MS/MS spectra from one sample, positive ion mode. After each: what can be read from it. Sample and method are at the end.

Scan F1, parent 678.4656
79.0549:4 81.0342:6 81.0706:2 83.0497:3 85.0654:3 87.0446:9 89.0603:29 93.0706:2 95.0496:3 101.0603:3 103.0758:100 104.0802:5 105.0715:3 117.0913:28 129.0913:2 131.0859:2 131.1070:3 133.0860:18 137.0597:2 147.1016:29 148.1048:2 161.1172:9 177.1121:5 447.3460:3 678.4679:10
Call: Best ion formula, uncertain: C31H68NO14+. RT 215 s.
Chance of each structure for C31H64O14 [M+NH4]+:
CCCCOCCOCCOCCOCCOCCOCCOCCOCCOCCOCCOCCOCCOCCOC (in silico) (0.13)
other (0.87)
Assigned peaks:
81.0342 C5H5O+
87.0446 C4H7O2+
89.0603 C4H9O2+
103.0758 C5H11O2+
117.0913 C6H13O2+
133.0860 C6H13O3+
147.1016 C7H15O3+
161.1172 C8H17O3+
177.1121 C8H17O4+
678.4679 precursor

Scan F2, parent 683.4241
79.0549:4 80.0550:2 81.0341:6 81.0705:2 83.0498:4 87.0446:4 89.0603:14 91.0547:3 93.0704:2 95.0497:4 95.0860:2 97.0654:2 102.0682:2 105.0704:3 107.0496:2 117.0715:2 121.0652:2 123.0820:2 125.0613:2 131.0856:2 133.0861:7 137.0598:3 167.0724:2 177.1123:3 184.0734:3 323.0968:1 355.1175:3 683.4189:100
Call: Small ions: 133.0861 C6H13O3+, 131.0856 C10H11+, 121.0652 C8H9O+, 107.0496 C7H7O+, 105.0704 C8H9+, 97.0654 C6H9O+, 95.0860 C7H11+, 95.0497 C6H7O+, 93.0704 C7H9+, 91.0547 C7H7+, 89.0603 C4H9O2+, 87.0446 C4H7O2+, 83.0498 C5H7O+, 81.0705 C6H9+, 81.0341 C5H5O+, 79.0549 C6H7+. Commonly read as 133.0861 (polyethylene glycol unit), 91.0547 (benzyl or tropylium), 89.0603 (polyethylene glycol unit), though other structures fit. Ranked ion formulas (unconfirmed): C32H64N2O11P+ (92% of fragment height). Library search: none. RT 216 s.

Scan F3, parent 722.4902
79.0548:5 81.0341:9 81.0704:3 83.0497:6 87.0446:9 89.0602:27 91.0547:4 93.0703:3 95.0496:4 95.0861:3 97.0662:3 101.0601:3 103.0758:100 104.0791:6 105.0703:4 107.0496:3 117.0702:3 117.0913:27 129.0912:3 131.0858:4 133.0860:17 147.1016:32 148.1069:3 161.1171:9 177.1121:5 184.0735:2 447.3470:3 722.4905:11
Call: Small ions: 161.1171 C8H17O3+, 147.1016 C7H15O3+, 133.0860 C6H13O3+, 117.0913 C6H13O2+, 103.0758 C5H11O2+, 89.0602 C4H9O2+, 87.0446 C4H7O2+, 83.0497 C5H7O+, 81.0341 C5H5O+. Commonly read as 133.0860 (polyethylene glycol unit), 89.0602 (polyethylene glycol unit), though other structures fit. No confident formula. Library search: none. RT 217 s.

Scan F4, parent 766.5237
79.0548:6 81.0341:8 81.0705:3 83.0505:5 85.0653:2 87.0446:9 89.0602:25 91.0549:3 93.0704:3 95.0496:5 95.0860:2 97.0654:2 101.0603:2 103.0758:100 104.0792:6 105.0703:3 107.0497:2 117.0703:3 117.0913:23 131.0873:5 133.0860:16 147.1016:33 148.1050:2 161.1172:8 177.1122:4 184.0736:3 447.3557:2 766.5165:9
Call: Small ions: 161.1172 C8H17O3+, 147.1016 C7H15O3+, 133.0860 C6H13O3+, 117.0913 C6H13O2+, 103.0758 C5H11O2+, 89.0602 C4H9O2+, 87.0446 C4H7O2+, 81.0341 C5H5O+, 79.0548 C6H7+. Commonly read as 133.0860 (polyethylene glycol unit), 89.0602 (polyethylene glycol unit), though other structures fit. No confident formula. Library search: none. RT 218 s.

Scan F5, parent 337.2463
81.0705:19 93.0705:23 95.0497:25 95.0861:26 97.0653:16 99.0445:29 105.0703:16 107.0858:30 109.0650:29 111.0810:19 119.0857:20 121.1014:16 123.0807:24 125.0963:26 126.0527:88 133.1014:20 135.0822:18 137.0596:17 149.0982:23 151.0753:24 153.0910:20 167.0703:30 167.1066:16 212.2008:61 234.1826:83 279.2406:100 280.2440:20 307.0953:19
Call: Small ions: 133.1014 C10H13+, 125.0963 C8H13O+, 123.0807 C8H11O+, 121.1014 C9H13+, 119.0857 C9H11+, 111.0810 C7H11O+, 109.0650 C7H9O+, 107.0858 C8H11+, 105.0703 C8H9+, 99.0445 C5H7O2+, 97.0653 C6H9O+, 95.0861 C7H11+, 95.0497 C6H7O+, 93.0705 C7H9+, 81.0705 C6H9+. No confident formula. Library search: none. RT 221 s.

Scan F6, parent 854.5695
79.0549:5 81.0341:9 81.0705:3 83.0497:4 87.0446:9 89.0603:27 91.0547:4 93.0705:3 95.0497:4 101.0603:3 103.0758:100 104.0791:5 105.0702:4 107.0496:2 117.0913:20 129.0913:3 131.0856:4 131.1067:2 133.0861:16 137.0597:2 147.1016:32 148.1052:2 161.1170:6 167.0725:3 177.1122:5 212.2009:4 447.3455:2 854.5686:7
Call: Best ion formula, uncertain: C50H81NO8P+. The call may need more than this one scan. RT 221 s.
Assigned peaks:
79.0549 C6H7+
81.0341 C5H5O+
83.0497 C5H7O+
87.0446 C4H7O2+
95.0497 C6H7O+
103.0758 C5H11O2+
105.0702 C8H9+
117.0913 C6H13O2+
131.0856 C10H11+
147.1016 C7H15O3+
161.1170 C8H17O3+
212.2009 C13H26NO+
854.5686 precursor

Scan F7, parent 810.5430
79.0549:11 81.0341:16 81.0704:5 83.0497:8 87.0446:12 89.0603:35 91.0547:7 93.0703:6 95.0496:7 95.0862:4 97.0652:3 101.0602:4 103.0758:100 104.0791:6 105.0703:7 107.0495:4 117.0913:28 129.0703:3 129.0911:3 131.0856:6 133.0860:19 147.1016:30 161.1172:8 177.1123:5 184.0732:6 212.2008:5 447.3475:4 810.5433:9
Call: Small ions: 161.1172 C8H17O3+, 147.1016 C7H15O3+, 133.0860 C6H13O3+, 131.0856 C10H11+, 117.0913 C6H13O2+, 105.0703 C8H9+, 103.0758 C5H11O2+, 95.0496 C6H7O+, 93.0703 C7H9+, 91.0547 C7H7+, 89.0603 C4H9O2+, 87.0446 C4H7O2+, 83.0497 C5H7O+, 81.0704 C6H9+, 81.0341 C5H5O+, 79.0549 C6H7+. Commonly read as 133.0860 (polyethylene glycol unit), 89.0603 (polyethylene glycol unit), though other structures fit. No confident formula. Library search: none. RT 221 s.

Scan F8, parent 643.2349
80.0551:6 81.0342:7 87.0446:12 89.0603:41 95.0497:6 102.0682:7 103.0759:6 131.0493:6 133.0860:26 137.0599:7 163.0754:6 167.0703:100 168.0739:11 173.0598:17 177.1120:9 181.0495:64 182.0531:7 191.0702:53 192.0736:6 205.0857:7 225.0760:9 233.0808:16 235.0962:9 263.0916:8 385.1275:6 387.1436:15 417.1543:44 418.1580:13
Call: C33H39O13+; most likely C33H38O13 as [M+H]+. No structure assigned. Class: Furanoid lignans. RT 222 s.
Assigned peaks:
81.0342 C5H5O+
87.0446 C4H7O2+
89.0603 C4H9O2+
95.0497 C6H7O+
103.0759 C5H11O2+
131.0493 C9H7O+
133.0860 C6H13O3+
137.0599 C8H9O2+
163.0754 C10H11O2+
167.0703 C9H11O3+
173.0598 C11H9O2+
177.1120 C8H17O4+
181.0495 C9H9O4+
191.0702 C11H11O3+
205.0857 C12H13O3+
225.0760 C11H13O5+
233.0808 C13H13O4+
235.0962 C13H15O4+
263.0916 C14H15O5+
385.1275 C21H21O7+
387.1436 C21H23O7+
417.1543 C22H25O8+

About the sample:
Organism or sample type: Homo sapiens
MS platform: Q Exactive
Preparation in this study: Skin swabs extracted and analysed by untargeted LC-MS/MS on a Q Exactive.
Material: skin swab
Project: MS Person Group 2
